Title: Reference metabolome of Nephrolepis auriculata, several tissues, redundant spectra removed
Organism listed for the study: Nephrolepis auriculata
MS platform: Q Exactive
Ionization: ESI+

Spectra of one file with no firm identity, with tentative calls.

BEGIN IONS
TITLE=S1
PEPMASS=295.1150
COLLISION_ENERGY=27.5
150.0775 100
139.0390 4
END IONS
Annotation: Ion formula probably C11H15N6O4+. Estimated probability 0.56.
Peak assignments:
  139.0390 = C7H7O3+
Structure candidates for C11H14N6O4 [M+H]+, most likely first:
  CNc1ncnc2c1ncn2C1OC(C(=O)O)C(N)C1O, p=17%
  CC(O)C(NC(=O)N(C)c1ncnc2nc[nH]c12)C(=O)O, p=4%
  none of these, p=79%

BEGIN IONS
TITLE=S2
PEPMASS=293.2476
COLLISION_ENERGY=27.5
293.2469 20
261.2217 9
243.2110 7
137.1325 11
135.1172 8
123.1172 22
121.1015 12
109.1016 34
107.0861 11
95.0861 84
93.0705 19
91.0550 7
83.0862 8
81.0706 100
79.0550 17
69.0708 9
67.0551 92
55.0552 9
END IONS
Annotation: Tentatively the lipid FA 18:3 methyl ester (C19H32O2, [M+H]+). Estimated probability 0.59.
Peak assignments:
  55.0552 = C4H7+
  67.0551 = C5H7+
  69.0708 = C5H9+
  79.0550 = C6H7+
  81.0706 = C6H9+
  83.0862 = C6H11+
  91.0550 = C7H7+
  93.0705 = C7H9+
  95.0861 = C7H11+
  107.0861 = C8H11+
  109.1016 = C8H13+
  121.1015 = C9H13+
  123.1172 = C9H15+
  135.1172 = C10H15+
  137.1325 = C10H17+
  243.2110 = C18H27+
  261.2217 = C18H29O+
  293.2469 = C19H33O2+ precursor

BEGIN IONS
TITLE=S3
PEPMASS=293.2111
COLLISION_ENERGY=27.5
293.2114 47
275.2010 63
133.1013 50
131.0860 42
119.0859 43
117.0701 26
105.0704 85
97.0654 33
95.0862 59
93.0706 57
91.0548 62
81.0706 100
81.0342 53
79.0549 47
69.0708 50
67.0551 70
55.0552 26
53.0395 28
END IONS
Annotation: Ion C18H29O3+, likely [M+H]+ of C18H28O3; structure open. Likely class: Fatty Acyls. Estimated probability 0.80.
Peak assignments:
  53.0395 = C4H5+
  55.0552 = C4H7+
  67.0551 = C5H7+
  69.0708 = C5H9+
  79.0549 = C6H7+
  81.0342 = C5H5O+
  81.0706 = C6H9+
  91.0548 = C7H7+
  93.0706 = C7H9+
  95.0862 = C7H11+
  97.0654 = C6H9O+
  105.0704 = C8H9+
  117.0701 = C9H9+
  119.0859 = C9H11+
  131.0860 = C10H11+
  133.1013 = C10H13+
  275.2010 = C18H27O2+
  293.2114 = C18H29O3+ precursor

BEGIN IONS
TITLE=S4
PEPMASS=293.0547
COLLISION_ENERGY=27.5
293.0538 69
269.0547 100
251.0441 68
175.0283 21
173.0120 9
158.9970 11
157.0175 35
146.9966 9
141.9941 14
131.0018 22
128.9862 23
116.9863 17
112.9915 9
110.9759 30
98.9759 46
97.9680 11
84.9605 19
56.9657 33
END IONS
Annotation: Likely calcium adduct ion: CaC9H17O8+. Estimated probability 0.84.

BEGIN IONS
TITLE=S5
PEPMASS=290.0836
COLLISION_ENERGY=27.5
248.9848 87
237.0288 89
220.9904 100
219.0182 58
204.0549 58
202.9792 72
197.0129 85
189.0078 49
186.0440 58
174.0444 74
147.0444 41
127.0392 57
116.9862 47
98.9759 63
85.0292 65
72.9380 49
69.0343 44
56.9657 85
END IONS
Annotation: By mass alone: 127.0392 C6H7O3+.

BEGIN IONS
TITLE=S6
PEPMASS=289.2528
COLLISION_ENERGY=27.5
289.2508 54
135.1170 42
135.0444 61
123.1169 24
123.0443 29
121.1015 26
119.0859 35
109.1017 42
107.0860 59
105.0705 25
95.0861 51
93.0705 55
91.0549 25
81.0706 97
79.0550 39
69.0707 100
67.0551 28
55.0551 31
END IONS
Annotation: By mass alone: 135.1170 C10H15+, 123.1169 C9H15+, 121.1015 C9H13+, 119.0859 C9H11+, 109.1017 C8H13+, 107.0860 C8H11+, 105.0705 C8H9+, 95.0861 C7H11+, 93.0705 C7H9+, 91.0549 C7H7+.

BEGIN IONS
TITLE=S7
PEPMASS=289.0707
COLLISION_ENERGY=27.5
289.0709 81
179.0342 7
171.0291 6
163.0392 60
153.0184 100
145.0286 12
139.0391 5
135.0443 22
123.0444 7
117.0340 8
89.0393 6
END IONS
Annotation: Likely Eriodictyol, O=C1CC(c2ccc(O)c(O)c2)Oc2cc(O)cc(O)c21 or a close isomer (C15H12O6, [M+H]+). Likely class: Linear 1,3-diarylpropanoids. Estimated probability 0.88.
Peak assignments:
  89.0393 = C7H5+
  117.0340 = C8H5O+
  123.0444 = C7H7O2+
  135.0443 = C8H7O2+
  139.0391 = C7H7O3+
  145.0286 = C9H5O2+
  153.0184 = C7H5O4+
  163.0392 = C9H7O3+
  171.0291 = C7H7O5+
  179.0342 = C9H7O4+
  289.0709 = C15H13O6+ precursor
Structure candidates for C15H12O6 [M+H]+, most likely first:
  Eriodictyol, O=C1CC(c2ccc(O)c(O)c2)Oc2cc(O)cc(O)c21, p=47%
  2',3,4,4',6'-pentahydroxychalcone, O=C(C=Cc1ccc(O)c(O)c1)c1c(O)cc(O)cc1O, p=22%
  none of these, p=31%

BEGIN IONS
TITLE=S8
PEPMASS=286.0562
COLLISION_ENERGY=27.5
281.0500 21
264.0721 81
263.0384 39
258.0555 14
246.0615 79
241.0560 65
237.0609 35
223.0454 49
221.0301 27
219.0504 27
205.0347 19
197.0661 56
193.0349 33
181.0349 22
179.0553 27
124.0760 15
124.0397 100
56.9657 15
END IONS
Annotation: By mass alone: 124.0760 C7H10NO+, 124.0397 C6H6NO2+.

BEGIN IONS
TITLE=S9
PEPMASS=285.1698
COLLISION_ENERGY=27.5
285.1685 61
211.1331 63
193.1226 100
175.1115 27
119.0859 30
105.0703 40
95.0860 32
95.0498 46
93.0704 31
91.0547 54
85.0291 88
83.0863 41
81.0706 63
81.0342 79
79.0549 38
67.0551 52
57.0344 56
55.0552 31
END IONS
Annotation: By mass alone: 119.0859 C9H11+, 105.0703 C8H9+, 95.0860 C7H11+, 95.0498 C6H7O+, 93.0704 C7H9+, 91.0547 C7H7+, 85.0291 C4H5O2+, 79.0549 C6H7+.

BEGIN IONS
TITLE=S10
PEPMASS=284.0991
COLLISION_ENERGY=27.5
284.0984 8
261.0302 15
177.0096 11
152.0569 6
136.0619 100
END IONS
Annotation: Candidate ion formulas, none certain: C10H14N5O5+ (39% of fragment height). Top candidate: [M+H]+ of C10H13N5O5. If C10H14N5O5+: fragment formulas: 152.0569 C5H6N5O+, 136.0619 C5H6N5+.

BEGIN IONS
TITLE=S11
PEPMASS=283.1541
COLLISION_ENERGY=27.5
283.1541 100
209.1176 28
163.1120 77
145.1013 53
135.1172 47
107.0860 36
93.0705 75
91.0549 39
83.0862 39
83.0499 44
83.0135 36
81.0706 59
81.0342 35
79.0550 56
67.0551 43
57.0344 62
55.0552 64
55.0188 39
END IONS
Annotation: Ion C15H23O5+, likely [M+H]+ of C15H22O5; structure open. Estimated probability 0.81.
Peak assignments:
  55.0188 = C3H3O+
  55.0552 = C4H7+
  57.0344 = C3H5O+
  67.0551 = C5H7+
  79.0550 = C6H7+
  81.0342 = C5H5O+
  81.0706 = C6H9+
  83.0135 = C4H3O2+
  83.0499 = C5H7O+
  83.0862 = C6H11+
  91.0549 = C7H7+
  93.0705 = C7H9+
  107.0860 = C8H11+
  135.1172 = C10H15+
  145.1013 = C11H13+
  163.1120 = C11H15O+
  209.1176 = C12H17O3+
  283.1541 = C15H23O5+ precursor

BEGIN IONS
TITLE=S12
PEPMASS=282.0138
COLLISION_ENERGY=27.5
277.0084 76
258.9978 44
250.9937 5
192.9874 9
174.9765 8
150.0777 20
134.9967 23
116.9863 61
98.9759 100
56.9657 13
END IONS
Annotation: Likely calcium adduct ion: CaC6H12NO9+. Estimated probability 0.74.

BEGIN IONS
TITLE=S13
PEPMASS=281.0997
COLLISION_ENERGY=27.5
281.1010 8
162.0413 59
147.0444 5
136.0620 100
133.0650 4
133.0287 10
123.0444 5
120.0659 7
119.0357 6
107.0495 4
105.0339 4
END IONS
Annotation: Tentatively 3-hydroxy-2-(7H-purin-6-ylcarbamoylamino)butanoic acid, CC(O)C(NC(=O)Nc1ncnc2nc[nH]c12)C(=O)O (C10H12N6O4, [M+H]+). Estimated probability 0.63.
Peak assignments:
  119.0357 = C5H3N4+
  120.0659 = C4H10NO3+
  136.0620 = C5H6N5+
  162.0413 = C6H4N5O+
  281.1010 = C10H13N6O4+ precursor
Structure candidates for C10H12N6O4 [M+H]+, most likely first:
  3-hydroxy-2-(7H-purin-6-ylcarbamoylamino)butanoic acid, CC(O)C(NC(=O)Nc1ncnc2nc[nH]c12)C(=O)O, p=63%
  none of these, p=37%

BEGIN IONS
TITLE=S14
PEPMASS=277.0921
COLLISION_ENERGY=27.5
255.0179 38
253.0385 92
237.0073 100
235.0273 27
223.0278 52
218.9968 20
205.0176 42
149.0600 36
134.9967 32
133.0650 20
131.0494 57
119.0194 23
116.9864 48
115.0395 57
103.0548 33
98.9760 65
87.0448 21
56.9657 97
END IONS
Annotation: Precursor loses C6H10O5 to 115.0395. By mass alone: 115.0395 C5H7O3+, 87.0448 C4H7O2+.

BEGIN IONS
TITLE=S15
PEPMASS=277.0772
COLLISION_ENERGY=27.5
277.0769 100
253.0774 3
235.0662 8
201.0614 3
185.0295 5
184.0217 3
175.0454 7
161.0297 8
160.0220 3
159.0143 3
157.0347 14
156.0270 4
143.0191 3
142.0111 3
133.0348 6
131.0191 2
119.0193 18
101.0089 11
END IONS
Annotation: Precursor loses C2H2O to 235.0662, C6H10O4 to 131.0191.

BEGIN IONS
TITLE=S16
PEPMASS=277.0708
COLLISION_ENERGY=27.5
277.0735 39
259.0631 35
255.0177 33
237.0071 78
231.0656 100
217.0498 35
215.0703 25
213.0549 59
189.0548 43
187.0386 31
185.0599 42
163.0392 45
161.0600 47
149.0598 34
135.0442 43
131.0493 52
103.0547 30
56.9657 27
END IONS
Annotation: Ion C14H13O6+, likely [M+H]+ of C14H12O6; structure open. Estimated probability 0.72.
Peak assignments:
  103.0547 = C8H7+
  131.0493 = C9H7O+
  135.0442 = C8H7O2+
  149.0598 = C9H9O2+
  161.0600 = C10H9O2+
  163.0392 = C9H7O3+
  185.0599 = C12H9O2+
  187.0386 = C11H7O3+
  189.0548 = C11H9O3+
  213.0549 = C13H9O3+
  215.0703 = C13H11O3+
  217.0498 = C12H9O4+
  231.0656 = C13H11O4+
  277.0735 = C14H13O6+ precursor

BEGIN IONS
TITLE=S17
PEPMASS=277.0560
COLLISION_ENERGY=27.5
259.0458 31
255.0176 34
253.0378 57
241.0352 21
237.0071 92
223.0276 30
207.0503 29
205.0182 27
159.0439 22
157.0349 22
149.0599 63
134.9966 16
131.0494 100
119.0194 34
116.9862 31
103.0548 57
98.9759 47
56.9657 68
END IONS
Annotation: Precursor loses H2O to 259.0458, 2 H2O to 241.0352.

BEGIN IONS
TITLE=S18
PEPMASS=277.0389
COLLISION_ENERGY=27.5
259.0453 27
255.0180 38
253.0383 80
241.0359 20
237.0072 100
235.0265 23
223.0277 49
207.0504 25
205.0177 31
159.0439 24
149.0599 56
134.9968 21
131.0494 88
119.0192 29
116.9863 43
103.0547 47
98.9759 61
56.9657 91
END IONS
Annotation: By mass alone: 103.0547 C8H7+.

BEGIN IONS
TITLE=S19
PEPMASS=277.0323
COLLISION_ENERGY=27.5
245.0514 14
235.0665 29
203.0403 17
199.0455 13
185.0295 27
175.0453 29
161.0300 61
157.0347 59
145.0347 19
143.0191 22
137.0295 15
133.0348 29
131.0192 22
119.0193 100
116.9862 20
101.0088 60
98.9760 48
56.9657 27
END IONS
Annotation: No confident match or formula.

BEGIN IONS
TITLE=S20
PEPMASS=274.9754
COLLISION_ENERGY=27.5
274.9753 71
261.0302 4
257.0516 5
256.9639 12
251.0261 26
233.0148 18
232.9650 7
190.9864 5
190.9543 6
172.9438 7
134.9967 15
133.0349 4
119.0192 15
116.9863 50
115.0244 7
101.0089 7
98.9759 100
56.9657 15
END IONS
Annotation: Likely inorganic or metal-containing ion. Estimated probability 0.80.

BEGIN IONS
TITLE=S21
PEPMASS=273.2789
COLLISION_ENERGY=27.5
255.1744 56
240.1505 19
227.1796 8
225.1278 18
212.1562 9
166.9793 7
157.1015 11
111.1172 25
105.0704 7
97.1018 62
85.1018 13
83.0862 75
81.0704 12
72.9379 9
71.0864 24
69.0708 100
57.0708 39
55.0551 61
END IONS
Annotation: Ion C17H37O2+, likely [M+H]+ of C17H36O2; structure open. Estimated probability 0.75.
Peak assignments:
  55.0551 = C4H7+
  57.0708 = C4H9+
  69.0708 = C5H9+
  71.0864 = C5H11+
  81.0704 = C6H9+
  83.0862 = C6H11+
  85.1018 = C6H13+
  97.1018 = C7H13+
  111.1172 = C8H15+
Structure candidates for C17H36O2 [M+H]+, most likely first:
  15-methylhexadecane-1,2-diol, CC(C)CCCCCCCCCCCCC(O)CO, p=4%
  Heptadecane-1,8-diol, CCCCCCCCCC(O)CCCCCCCO, p=3%
  14-methylhexadecane-1,2-diol, CCC(C)CCCCCCCCCCCC(O)CO, p=3%
  none of these, p=90%

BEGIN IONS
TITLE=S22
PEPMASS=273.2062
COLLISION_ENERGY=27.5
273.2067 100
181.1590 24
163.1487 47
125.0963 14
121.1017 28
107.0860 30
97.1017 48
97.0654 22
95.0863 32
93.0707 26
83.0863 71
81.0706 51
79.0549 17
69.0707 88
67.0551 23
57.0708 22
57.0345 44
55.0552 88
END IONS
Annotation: Probably MG 12:0;O, C15H30O5, as [M+H-H2O]+. Estimated probability 0.77.
Peak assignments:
  55.0552 = C4H7+
  57.0345 = C3H5O+
  57.0708 = C4H9+
  67.0551 = C5H7+
  69.0707 = C5H9+
  79.0549 = C6H7+
  81.0706 = C6H9+
  83.0863 = C6H11+
  93.0707 = C7H9+
  95.0863 = C7H11+
  97.0654 = C6H9O+
  97.1017 = C7H13+
  107.0860 = C8H11+
  121.1017 = C9H13+
  125.0963 = C8H13O+
  163.1487 = C12H19+
  181.1590 = C12H21O+
  273.2067 = C15H29O4+ precursor

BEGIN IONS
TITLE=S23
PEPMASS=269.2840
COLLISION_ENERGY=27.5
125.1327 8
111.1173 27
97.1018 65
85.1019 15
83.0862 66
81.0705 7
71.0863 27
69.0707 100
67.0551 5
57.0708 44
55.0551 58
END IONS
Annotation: Tentatively the lipid FOH 18:1 (C18H36O, [M+H]+). Estimated probability 0.58.
Peak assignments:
  55.0551 = C4H7+
  57.0708 = C4H9+
  67.0551 = C5H7+
  69.0707 = C5H9+
  71.0863 = C5H11+
  81.0705 = C6H9+
  83.0862 = C6H11+
  85.1019 = C6H13+
  97.1018 = C7H13+
  111.1173 = C8H15+
  125.1327 = C9H17+

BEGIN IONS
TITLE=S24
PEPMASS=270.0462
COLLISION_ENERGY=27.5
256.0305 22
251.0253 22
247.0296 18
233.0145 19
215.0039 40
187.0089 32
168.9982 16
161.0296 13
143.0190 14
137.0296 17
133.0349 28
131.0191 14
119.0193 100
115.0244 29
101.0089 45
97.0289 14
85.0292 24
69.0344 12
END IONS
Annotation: No confident match or formula.

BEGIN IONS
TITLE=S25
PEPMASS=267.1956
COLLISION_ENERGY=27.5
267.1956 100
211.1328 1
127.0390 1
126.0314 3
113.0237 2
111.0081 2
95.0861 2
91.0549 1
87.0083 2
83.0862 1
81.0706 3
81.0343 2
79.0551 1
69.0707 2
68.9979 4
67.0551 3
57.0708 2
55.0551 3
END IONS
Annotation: [M+H]+ of C16H26O3; a weak lead is 4-hydroxy-6-undecylpyran-2-one, CCCCCCCCCCCc1cc(O)cc(=O)o1 or something close to it. Likely class: Pyrans. Estimated probability 0.51.
Peak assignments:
  55.0551 = C4H7+
  57.0708 = C4H9+
  67.0551 = C5H7+
  68.9979 = C3HO2+
  69.0707 = C5H9+
  79.0551 = C6H7+
  81.0343 = C5H5O+
  81.0706 = C6H9+
  83.0862 = C6H11+
  87.0083 = C3H3O3+
  91.0549 = C7H7+
  95.0861 = C7H11+
  111.0081 = C5H3O3+
  113.0237 = C5H5O3+
  126.0314 = C6H6O3+•
  127.0390 = C6H7O3+
  211.1328 = C12H19O3+
  267.1956 = C16H27O3+ precursor
Structure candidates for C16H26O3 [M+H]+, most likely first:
  4-hydroxy-6-undecylpyran-2-one, CCCCCCCCCCCc1cc(O)cc(=O)o1, p=35%
  4-hydroxy-6-(2-methyldecyl)-pyran-2-one, CCCCCCCCC(C)Cc1cc(O)cc(=O)o1, p=4%
  none of these, p=61%
